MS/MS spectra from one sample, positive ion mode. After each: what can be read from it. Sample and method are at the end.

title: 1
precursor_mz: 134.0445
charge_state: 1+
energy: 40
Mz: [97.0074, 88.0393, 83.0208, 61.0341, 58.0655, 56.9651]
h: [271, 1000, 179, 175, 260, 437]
label: [null, "C3H6NO2+ (loss of CH2O2)", null, null, null, null]
Result: [M+H]+ of C4H7NO4; best candidate, uncertain: Aspartic acid, NC(CC(=O)O)C(=O)O. Class: Carboxylic acids and derivatives. Estimated probability 0.53. Retention time: 6.1 min.
Chance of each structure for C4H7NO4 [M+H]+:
- Aspartic acid, NC(CC(=O)O)C(=O)O 0.53
- Iminodiacetic acid, O=C(O)CNCC(=O)O 0.11
- other 0.36

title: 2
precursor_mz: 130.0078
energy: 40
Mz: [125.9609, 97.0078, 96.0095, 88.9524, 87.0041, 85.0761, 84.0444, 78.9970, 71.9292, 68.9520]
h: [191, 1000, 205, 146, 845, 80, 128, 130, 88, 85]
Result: Unassigned. Retention time: 6.1 min.

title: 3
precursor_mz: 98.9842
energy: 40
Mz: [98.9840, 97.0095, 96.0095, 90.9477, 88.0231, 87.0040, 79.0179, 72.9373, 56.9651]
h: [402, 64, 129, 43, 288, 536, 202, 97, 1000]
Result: Tentative composition C2H4KO2+. Some main peaks are unassigned, so the spectrum may be mixed. The spectrum may be mixed. Retention time: 6.1 min.

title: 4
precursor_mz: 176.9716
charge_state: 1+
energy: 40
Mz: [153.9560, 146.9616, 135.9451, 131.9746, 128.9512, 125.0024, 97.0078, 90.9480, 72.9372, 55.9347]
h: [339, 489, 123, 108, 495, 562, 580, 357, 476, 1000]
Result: Likely inorganic or metal-containing ion. Estimated probability 0.80. Retention time: 6.1 min.

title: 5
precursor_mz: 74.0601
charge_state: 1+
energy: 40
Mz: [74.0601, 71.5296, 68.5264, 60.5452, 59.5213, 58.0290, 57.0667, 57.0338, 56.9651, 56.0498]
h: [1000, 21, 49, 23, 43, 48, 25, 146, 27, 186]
label: ["precursor", null, null, null, null, "C2H4NO+ (loss of CH4)", null, "C3H5O+ (loss of NH3)", null, "C3H6N+ (loss of H2O)"]
Result: Ion C3H8NO+, likely [M+H]+ of C3H7NO; structure open. Estimated probability 0.99. Retention time: 6.1 min.
Chance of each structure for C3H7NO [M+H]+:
- Aminoacetone, CC(=O)CN 0.43
- Propanamide, CCC(N)=O 0.04
- 3-Aminopropanal, NCCC=O 0.03
- other 0.50

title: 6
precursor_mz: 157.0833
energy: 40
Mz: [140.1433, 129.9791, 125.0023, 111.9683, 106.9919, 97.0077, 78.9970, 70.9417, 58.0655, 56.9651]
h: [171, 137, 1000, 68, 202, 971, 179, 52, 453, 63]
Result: Tentative composition C6H14NaO3+. This ion alone may not settle the call. Some main peaks are unassigned, so the spectrum may be mixed. Retention time: 6.1 min.

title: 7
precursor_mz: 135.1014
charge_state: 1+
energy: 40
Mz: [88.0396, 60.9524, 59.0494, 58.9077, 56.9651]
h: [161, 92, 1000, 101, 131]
label: [null, null, "C3H7O+ (loss of C3H8O2)", null, null]
Result: Tentative composition C6H15O3+. Estimated probability 0.63. Retention time: 6.1 min.
Chance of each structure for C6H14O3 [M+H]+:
- 1,2,6-Hexanetriol, OCCCCC(O)CO 0.14
- Diglyme, COCCOCCOC 0.04
- poly(propylene glycol) macromolecule, CC(O)COC(C)CO 0.03
- other 0.79

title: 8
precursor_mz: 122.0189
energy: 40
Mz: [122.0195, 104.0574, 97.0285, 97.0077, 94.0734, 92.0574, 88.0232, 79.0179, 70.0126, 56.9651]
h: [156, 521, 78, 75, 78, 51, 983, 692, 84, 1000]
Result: No annotation. Retention time: 6.3 min.

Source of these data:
Organism: Canis lupus familiaris
Instrument: Thermo Q Exactive Orbitrap
Material: serum
This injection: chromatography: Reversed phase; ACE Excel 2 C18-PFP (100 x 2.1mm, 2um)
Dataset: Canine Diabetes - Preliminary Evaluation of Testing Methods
